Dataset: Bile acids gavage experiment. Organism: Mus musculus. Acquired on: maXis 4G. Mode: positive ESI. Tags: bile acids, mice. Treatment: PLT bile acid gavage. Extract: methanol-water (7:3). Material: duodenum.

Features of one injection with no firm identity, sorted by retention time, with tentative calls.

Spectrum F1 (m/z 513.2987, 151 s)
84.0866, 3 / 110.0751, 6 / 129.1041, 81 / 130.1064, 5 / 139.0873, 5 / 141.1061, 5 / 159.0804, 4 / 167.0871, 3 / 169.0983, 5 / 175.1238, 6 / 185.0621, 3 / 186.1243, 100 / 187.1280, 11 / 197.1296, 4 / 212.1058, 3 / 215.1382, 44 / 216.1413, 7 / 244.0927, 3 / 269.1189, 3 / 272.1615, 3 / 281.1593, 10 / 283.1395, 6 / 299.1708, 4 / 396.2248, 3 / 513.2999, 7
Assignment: Ion C23H41N6O7+, likely [M+H]+ of C23H40N6O7; structure open. (p = 0.79).
Ranked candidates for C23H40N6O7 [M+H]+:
13% CC(=O)NC(C)C(=O)NCC(=O)NC(CCCCN)C(=O)N1CCCC1C(=O)NC(C(=O)O)C(C)C (in silico)
87% not listed
Annotated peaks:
m/z 139.0873 C7H11N2O+
m/z 159.0804 C11H11O+
m/z 175.1238 C11H15N2+
m/z 186.1243 C8H16N3O2+
m/z 197.1296 C10H17N2O2+
m/z 215.1382 C10H19N2O3+
m/z 283.1395 C12H19N4O4+
m/z 299.1708 C13H23N4O4+
m/z 513.2999 C23H41N6O7+ precursor

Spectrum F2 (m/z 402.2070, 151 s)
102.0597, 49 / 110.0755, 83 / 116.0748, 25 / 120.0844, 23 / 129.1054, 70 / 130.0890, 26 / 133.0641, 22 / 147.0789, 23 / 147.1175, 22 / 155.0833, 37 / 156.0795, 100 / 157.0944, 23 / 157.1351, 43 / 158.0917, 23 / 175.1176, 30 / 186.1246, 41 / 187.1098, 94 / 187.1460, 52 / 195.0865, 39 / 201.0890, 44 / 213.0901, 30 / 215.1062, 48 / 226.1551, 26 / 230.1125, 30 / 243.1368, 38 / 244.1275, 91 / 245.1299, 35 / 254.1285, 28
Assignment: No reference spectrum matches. Formula: undetermined. Small ions: 158.0917 C6H12N3O2+, 147.1175 C11H15+.

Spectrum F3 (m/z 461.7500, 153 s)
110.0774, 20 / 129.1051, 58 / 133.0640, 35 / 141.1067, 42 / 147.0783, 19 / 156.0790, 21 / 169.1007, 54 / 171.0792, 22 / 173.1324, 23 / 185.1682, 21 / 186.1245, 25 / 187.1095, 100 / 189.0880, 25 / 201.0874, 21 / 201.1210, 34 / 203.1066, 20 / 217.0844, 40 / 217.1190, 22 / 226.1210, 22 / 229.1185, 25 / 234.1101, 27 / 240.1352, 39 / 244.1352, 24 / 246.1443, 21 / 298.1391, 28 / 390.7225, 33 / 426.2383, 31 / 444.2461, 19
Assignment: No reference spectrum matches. Formula: undetermined. Small ions: 173.1324 C13H17+, 169.1007 C13H13+.

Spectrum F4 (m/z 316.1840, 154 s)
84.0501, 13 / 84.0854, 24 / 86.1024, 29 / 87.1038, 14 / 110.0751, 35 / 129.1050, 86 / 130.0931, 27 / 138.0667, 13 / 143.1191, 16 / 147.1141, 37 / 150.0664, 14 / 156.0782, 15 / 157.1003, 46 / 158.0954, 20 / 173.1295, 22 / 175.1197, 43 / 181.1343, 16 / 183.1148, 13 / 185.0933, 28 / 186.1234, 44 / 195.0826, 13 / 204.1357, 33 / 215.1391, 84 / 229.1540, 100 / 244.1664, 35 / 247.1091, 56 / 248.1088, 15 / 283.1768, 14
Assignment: Ion C14H26N3O5+, likely [M+H]+ of C14H25N3O5; structure open.

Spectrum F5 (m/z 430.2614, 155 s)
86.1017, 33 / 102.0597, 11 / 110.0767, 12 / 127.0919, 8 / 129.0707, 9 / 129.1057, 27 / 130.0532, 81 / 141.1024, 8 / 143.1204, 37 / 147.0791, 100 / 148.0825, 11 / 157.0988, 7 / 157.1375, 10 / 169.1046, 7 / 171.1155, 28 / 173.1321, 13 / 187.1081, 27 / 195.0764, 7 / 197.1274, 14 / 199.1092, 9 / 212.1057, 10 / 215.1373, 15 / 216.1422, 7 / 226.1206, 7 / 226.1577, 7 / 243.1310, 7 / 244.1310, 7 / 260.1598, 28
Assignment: Ion C19H36N5O6+, likely [M+H]+ of C19H35N5O6; structure open. A better scan would help confirm this. (p = 0.76).
Annotated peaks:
m/z 129.0707 C10H9+
m/z 130.0532 C8H6N2+•
m/z 141.1024 C7H13N2O+
m/z 147.0791 C8H9N3+•
m/z 173.1321 C13H17+
m/z 187.1081 C8H15N2O3+
m/z 195.0764 C9H11N2O3+
m/z 243.1310 C6H19N4O6+
m/z 260.1598 C11H22N3O4+

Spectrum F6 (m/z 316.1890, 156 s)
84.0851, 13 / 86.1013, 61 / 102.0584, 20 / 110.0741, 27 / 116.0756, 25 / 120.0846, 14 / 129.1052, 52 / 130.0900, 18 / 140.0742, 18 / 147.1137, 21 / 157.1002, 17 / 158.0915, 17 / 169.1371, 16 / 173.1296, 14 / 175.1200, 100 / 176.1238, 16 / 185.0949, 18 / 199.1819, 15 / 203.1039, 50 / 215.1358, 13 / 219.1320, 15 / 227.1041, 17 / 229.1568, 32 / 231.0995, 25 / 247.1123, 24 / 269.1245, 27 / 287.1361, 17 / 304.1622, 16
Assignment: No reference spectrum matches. Formula: undetermined.

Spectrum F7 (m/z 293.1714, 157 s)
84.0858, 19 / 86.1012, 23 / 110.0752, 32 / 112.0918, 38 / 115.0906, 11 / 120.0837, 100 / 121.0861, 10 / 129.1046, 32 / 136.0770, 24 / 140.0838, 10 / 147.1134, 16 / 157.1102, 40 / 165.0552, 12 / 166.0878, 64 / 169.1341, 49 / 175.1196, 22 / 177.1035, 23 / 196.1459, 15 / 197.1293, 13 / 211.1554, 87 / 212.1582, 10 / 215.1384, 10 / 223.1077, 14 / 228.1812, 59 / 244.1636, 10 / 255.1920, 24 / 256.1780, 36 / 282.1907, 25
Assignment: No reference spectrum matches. Formula: undetermined. Small ions: 169.1341 C9H17N2O+.

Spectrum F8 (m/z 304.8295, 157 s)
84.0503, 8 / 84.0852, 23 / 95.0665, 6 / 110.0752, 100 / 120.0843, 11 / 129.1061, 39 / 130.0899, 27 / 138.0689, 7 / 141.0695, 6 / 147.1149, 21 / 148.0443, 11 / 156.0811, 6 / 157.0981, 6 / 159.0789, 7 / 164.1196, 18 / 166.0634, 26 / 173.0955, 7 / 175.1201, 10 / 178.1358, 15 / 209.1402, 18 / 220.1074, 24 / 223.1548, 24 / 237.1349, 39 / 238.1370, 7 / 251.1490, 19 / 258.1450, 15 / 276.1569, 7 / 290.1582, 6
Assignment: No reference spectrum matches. Formula: undetermined.

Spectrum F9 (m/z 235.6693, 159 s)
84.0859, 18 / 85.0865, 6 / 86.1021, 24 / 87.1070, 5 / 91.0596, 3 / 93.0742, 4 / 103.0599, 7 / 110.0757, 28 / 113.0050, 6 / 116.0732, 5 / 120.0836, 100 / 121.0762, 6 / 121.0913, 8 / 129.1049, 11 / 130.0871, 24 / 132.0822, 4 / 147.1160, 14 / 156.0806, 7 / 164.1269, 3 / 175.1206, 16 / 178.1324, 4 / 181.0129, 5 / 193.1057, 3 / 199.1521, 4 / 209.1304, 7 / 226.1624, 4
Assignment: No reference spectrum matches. Formula: undetermined.

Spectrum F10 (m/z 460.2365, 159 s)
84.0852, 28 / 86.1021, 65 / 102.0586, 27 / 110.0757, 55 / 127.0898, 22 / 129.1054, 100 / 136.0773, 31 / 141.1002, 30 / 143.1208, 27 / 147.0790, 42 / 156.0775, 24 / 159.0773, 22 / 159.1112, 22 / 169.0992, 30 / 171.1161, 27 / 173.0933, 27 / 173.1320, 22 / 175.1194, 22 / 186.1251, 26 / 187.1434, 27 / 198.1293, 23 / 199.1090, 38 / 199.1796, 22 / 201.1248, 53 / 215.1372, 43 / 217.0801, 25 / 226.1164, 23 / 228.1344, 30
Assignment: Tentative composition C19H34N5O8+. A better scan would help confirm this. (p = 0.74).
Annotated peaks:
m/z 147.0790 C8H9N3+•
m/z 156.0775 C6H10N3O2+
m/z 159.0773 C6H11N2O3+
m/z 171.1161 C13H15+
m/z 173.1320 C13H17+
m/z 175.1194 C6H15N4O2+
m/z 187.1434 C9H19N2O2+
m/z 199.1796 C11H23N2O+
m/z 217.0801 C6H11N5O4+•
m/z 228.1344 C10H18N3O3+

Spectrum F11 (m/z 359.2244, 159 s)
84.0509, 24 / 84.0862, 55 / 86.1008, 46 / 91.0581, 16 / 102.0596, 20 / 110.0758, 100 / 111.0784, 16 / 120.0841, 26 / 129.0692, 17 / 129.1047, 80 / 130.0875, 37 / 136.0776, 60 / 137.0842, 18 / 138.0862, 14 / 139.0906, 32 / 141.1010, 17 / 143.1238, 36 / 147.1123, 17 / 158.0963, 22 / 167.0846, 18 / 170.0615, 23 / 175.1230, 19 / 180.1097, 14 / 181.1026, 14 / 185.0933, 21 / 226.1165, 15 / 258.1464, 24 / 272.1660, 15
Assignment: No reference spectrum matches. Formula: undetermined. Small ions: 158.0963 C11H12N+, 147.1123 C6H15N2O2+, 129.0692 C10H9+.

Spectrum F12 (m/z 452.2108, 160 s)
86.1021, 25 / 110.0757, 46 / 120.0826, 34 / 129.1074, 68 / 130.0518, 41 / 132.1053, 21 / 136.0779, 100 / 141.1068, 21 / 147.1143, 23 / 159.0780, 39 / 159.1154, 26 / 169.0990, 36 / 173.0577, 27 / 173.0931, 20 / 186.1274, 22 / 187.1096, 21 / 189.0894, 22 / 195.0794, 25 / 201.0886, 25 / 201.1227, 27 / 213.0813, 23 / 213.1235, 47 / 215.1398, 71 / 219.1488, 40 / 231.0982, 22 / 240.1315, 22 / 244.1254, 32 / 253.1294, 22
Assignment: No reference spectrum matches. Formula: undetermined.

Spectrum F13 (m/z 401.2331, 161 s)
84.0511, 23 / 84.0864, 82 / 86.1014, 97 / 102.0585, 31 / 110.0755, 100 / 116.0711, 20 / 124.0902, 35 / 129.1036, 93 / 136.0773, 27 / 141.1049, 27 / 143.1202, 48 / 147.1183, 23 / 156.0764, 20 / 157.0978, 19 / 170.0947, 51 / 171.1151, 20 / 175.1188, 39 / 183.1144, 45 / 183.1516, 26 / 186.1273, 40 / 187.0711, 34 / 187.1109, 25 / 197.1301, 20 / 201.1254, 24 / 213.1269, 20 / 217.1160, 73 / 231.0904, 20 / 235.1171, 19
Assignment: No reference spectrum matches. Formula: undetermined. Small ions: 156.0764 C6H10N3O2+, 116.0711 C5H10NO2+.

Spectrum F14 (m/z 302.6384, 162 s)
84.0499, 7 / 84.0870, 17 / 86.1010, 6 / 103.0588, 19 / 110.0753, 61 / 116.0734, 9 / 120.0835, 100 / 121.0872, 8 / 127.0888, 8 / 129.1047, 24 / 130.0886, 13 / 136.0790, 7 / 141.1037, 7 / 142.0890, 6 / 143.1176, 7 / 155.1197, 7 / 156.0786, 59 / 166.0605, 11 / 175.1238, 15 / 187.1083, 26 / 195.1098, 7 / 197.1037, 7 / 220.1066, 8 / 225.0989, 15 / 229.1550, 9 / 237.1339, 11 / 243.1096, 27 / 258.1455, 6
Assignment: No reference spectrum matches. Formula: undetermined.

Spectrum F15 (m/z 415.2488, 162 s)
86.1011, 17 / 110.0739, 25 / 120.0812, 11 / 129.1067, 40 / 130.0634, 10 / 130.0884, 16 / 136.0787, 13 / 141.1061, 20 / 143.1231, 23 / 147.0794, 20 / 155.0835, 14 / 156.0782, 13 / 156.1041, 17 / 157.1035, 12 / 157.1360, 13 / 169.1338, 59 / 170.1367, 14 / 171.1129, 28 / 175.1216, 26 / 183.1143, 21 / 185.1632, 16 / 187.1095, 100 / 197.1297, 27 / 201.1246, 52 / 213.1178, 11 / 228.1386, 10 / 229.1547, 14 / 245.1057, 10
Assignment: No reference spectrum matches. Formula: undetermined. Small ions: 169.1338 C9H17N2O+, 120.0812 C8H10N+.

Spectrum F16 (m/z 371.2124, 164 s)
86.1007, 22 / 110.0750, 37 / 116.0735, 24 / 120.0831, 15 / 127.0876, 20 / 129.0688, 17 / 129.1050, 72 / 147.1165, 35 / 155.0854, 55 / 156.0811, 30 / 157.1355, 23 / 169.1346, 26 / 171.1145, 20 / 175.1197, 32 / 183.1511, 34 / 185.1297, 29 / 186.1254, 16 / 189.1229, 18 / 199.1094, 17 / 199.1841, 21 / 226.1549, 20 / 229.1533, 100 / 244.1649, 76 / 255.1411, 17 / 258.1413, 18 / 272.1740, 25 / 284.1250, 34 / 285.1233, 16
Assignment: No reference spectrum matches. Formula: undetermined. Small ions: 156.0811 C11H10N+, 155.0854 C12H11+, 147.1165 C11H15+.

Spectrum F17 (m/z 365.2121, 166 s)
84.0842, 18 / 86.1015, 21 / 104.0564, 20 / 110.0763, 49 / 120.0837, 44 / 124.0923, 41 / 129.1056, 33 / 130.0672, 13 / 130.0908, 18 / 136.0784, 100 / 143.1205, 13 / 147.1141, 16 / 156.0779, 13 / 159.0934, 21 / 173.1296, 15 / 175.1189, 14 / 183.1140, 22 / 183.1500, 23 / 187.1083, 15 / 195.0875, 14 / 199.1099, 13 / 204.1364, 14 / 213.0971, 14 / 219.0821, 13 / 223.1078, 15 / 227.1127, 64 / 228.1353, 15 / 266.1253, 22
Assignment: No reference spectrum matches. Formula: undetermined.

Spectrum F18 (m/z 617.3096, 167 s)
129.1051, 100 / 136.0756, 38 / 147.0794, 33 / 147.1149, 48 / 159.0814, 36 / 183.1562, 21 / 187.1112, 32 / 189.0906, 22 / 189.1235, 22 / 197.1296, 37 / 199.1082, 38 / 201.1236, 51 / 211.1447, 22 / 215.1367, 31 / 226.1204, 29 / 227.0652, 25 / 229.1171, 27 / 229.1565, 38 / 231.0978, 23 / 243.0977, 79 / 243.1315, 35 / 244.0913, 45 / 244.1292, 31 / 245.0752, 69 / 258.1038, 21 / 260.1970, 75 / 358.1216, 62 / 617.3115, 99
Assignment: Ion C26H45N6O11+, likely [M+H]+ of C26H44N6O11; structure open. A better scan would help confirm this. (p = 0.84).
Annotated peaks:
m/z 136.0756 C8H10NO+
m/z 147.0794 C8H9N3+•
m/z 159.0814 C11H11O+
m/z 187.1112 C13H15O+
m/z 189.0906 C12H13O2+
m/z 189.1235 C8H17N2O3+
m/z 197.1296 C10H17N2O2+
m/z 199.1082 C9H15N2O3+
m/z 201.1236 C9H17N2O3+
m/z 211.1447 C11H19N2O2+
m/z 229.1565 C14H19N3+•
m/z 243.1315 C9H17N5O3+•
m/z 244.1292 C10H18N3O4+
m/z 260.1970 C12H26N3O3+
m/z 358.1216 C9H20N5O10+
m/z 617.3115 C26H45N6O11+ precursor

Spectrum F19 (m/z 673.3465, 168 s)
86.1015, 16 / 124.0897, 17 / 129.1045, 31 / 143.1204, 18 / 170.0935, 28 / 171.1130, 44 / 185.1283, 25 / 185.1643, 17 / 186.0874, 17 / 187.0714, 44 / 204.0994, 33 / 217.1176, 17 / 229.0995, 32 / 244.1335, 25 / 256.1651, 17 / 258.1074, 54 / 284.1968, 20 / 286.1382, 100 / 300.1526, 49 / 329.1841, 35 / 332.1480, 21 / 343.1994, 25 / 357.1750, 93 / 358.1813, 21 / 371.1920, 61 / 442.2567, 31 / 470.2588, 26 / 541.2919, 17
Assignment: Ion C28H49N8O11+, likely [M+H]+ of C28H48N8O11; structure open. A better scan would help confirm this. (p = 0.83).
Annotated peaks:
m/z 171.1130 C8H15N2O2+
m/z 185.1283 C9H17N2O2+
m/z 185.1643 C10H21N2O+
m/z 186.0874 C7H12N3O3+
m/z 187.0714 C7H11N2O4+
m/z 204.0994 C8H10N7+
m/z 217.1176 C9H17N2O4+
m/z 244.1335 C15H18NO2+
m/z 256.1651 C12H22N3O3+
m/z 284.1968 C14H26N3O3+
m/z 541.2919 C19H41N8O10+
